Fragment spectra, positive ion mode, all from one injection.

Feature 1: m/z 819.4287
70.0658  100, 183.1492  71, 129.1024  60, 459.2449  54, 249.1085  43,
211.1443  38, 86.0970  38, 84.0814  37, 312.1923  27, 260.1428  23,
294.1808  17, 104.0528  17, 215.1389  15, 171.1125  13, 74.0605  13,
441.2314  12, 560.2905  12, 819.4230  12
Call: By mass alone: 129.1024 C6H13N2O+, 86.0970 C5H12N+, 84.0814 C5H10N+, 74.0605 C3H8NO+, 70.0658 C4H8N+. Possible markers: 86.0970 (leucine or isoleucine immonium), 84.0814 (lysine or pipecolate immonium), 70.0658 (proline immonium). Retention 215 s.

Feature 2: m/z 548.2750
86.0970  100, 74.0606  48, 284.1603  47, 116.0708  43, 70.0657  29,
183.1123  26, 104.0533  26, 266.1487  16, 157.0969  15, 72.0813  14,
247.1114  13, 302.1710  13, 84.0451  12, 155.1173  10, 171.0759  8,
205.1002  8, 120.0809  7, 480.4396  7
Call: By mass alone: 120.0809 C8H10N+, 116.0708 C5H10NO2+, 86.0970 C5H12N+, 84.0451 C4H6NO+, 74.0606 C3H8NO+, 72.0813 C4H10N+, 70.0657 C4H8N+. Possible markers: 86.0970 (leucine or isoleucine immonium), 70.0657 (proline immonium). Retention 217 s.

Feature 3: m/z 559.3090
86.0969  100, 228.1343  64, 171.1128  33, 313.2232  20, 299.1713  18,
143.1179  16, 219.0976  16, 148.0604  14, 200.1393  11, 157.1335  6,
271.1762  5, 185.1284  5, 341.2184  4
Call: By mass alone: 143.1179 C7H15N2O+, 86.0969 C5H12N+. Possible markers: 86.0969 (leucine or isoleucine immonium). Retention 218 s.

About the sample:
Species: Leptolyngbya boryana PCC 6306
MS platform: Q Exactive HF
Sample: material: culture supernatant; extract: solid phase extraction; setting: shaking flask culture
Project: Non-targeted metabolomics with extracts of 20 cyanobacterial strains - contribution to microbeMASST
Keywords: Cyanobacteria, Non-targeted metabolomics
